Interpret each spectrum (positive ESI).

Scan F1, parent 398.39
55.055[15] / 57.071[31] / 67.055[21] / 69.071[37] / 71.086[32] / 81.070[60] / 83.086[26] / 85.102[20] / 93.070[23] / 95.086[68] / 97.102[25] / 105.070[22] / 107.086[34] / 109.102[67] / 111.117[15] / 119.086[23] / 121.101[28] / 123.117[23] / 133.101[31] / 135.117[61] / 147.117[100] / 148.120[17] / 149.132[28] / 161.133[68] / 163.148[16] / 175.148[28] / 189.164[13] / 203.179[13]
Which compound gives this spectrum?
By mass alone: 109.102 C8H13+, 107.086 C8H11+, 95.086 C7H11+, 83.086 C6H11+, 81.070 C6H9+, 71.086 C5H11+, 69.071 C5H9+, 57.071 C4H9+. RT 8.8 min.

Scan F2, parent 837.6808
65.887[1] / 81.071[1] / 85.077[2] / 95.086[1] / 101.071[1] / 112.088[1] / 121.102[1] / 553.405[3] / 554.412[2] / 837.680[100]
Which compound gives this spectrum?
By mass alone: 101.071 C4H9N2O+, 95.086 C7H11+, 85.077 C4H9N2+, 81.071 C6H9+. RT 8.8 min.

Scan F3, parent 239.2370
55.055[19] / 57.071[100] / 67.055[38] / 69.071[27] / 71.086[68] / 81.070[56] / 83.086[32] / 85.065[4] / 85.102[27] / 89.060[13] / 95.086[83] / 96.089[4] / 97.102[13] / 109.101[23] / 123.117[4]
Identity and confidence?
By mass alone: 109.101 C8H13+, 95.086 C7H11+, 85.102 C6H13+, 83.086 C6H11+, 81.070 C6H9+, 71.086 C5H11+, 69.071 C5H9+, 67.055 C5H7+. RT 8.9 min.

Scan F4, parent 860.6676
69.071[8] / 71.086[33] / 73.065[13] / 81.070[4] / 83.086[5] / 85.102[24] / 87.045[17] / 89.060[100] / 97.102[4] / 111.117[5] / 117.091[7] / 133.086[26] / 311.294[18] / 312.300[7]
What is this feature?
By mass alone: 117.091 C6H13O2+, 111.117 C8H15+, 89.060 C4H9O2+, 87.045 C4H7O2+, 85.102 C6H13+, 73.065 C4H9O+, 71.086 C5H11+, 69.071 C5H9+. RT 8.9 min.

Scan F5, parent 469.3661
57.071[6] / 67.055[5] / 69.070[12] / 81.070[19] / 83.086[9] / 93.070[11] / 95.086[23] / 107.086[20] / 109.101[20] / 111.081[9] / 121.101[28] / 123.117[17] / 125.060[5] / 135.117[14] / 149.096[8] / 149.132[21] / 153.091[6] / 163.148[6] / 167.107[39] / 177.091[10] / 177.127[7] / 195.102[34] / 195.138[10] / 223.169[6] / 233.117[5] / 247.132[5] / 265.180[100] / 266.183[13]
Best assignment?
By mass alone: 111.081 C7H11O+, 109.101 C8H13+, 107.086 C8H11+, 95.086 C7H11+, 93.070 C7H9+, 83.086 C6H11+, 81.070 C6H9+, 69.070 C5H9+. RT 8.9 min.

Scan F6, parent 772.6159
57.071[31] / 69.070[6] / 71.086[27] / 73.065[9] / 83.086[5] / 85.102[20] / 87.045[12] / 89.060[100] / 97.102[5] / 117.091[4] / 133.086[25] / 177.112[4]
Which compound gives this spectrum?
By mass alone: 89.060 C4H9O2+, 87.045 C4H7O2+, 85.102 C6H13+, 83.086 C6H11+, 73.065 C4H9O+, 71.086 C5H11+, 69.070 C5H9+. RT 8.9 min.

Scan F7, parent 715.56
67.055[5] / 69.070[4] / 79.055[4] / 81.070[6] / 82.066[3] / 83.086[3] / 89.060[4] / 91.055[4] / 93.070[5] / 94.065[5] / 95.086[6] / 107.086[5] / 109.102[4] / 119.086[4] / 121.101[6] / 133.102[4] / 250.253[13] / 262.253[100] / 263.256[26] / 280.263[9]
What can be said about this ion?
By mass alone: 107.086 C8H11+, 95.086 C7H11+, 94.065 C6H8N+, 93.070 C7H9+, 81.070 C6H9+. RT 8.9 min.

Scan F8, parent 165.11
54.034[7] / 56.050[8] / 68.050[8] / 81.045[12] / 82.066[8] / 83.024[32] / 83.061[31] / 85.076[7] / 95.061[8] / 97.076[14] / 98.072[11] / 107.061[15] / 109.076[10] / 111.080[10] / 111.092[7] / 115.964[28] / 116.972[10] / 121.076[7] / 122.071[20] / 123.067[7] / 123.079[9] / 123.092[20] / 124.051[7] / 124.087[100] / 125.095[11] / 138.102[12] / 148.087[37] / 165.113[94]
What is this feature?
By mass alone: 111.092 C6H11N2+, 98.072 C4H8N3+, 97.076 C5H9N2+, 85.076 C4H9N2+, 83.061 C4H7N2+, 82.066 C5H8N+, 68.050 C4H6N+, 56.050 C3H6N+. RT 8.9 min.

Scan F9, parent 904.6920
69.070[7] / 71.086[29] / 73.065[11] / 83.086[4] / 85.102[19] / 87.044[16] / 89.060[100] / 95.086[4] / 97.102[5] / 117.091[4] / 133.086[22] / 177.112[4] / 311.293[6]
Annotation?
By mass alone: 89.060 C4H9O2+, 87.044 C4H7O2+, 85.102 C6H13+, 73.065 C4H9O+, 71.086 C5H11+, 69.070 C5H9+. RT 8.9 min.

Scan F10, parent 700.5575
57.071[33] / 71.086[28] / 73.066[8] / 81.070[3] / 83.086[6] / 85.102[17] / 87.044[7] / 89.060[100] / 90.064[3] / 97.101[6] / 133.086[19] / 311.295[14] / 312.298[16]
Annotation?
By mass alone: 97.101 C7H13+, 89.060 C4H9O2+, 87.044 C4H7O2+, 85.102 C6H13+, 83.086 C6H11+, 73.066 C4H9O+, 71.086 C5H11+. RT 8.9 min.

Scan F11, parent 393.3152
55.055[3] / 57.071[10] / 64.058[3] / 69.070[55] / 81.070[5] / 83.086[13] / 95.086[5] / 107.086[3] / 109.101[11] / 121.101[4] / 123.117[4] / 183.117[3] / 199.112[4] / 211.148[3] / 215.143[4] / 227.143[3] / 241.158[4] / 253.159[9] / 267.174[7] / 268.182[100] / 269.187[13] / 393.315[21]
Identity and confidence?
By mass alone: 109.101 C8H13+, 83.086 C6H11+, 81.070 C6H9+, 69.070 C5H9+, 57.071 C4H9+. RT 8.9 min.

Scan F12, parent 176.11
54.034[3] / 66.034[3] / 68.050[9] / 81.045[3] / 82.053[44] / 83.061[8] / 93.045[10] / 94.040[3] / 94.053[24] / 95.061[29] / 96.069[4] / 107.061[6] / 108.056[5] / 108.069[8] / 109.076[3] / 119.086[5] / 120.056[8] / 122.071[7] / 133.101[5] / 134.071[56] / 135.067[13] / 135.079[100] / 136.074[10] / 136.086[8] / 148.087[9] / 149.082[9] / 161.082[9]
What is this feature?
No confident match or formula. RT 9.0 min.

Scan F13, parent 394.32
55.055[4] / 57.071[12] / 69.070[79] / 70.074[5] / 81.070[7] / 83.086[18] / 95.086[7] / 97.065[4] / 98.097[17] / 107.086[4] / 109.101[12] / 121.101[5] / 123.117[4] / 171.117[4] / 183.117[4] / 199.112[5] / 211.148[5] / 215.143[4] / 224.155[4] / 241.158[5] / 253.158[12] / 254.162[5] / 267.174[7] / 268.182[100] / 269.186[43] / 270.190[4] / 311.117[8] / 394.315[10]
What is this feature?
By mass alone: 109.101 C8H13+, 98.097 C6H12N+, 95.086 C7H11+, 83.086 C6H11+, 81.070 C6H9+, 69.070 C5H9+, 57.071 C4H9+. RT 9.0 min.

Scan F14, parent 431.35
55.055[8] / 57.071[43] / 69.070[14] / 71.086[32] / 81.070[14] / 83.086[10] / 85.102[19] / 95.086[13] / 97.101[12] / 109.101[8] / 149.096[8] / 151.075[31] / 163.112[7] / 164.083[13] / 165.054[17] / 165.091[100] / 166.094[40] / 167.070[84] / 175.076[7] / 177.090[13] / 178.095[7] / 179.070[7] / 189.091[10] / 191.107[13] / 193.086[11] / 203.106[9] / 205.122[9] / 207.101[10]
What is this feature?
By mass alone: 149.096 C10H13O+, 97.101 C7H13+, 95.086 C7H11+, 85.102 C6H13+, 83.086 C6H11+, 81.070 C6H9+, 71.086 C5H11+, 69.070 C5H9+. RT 9.0 min.

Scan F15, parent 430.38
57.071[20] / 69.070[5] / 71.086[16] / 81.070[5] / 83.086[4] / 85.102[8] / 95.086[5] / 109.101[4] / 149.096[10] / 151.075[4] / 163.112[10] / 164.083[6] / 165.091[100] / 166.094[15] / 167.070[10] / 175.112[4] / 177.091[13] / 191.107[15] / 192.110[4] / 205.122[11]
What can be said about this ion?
By mass alone: 163.112 C11H15O+, 149.096 C10H13O+, 95.086 C7H11+, 85.102 C6H13+, 81.070 C6H9+, 71.086 C5H11+. RT 9.0 min.

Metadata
Organism: Euphorbiaceae
MS platform: Q-Exactive Plus
Study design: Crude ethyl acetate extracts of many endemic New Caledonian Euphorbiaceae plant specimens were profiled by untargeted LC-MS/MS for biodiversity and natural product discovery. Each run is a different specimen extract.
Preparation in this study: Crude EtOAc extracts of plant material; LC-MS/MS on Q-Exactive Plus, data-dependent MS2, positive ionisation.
Material: plant crude extract
Setting: New Caledonia
Extract: ethyl acetate
Method: Q-Exactive Plus, ddMS2, positive mode
Dataset: New Caledonian Euphorbiaceae part2
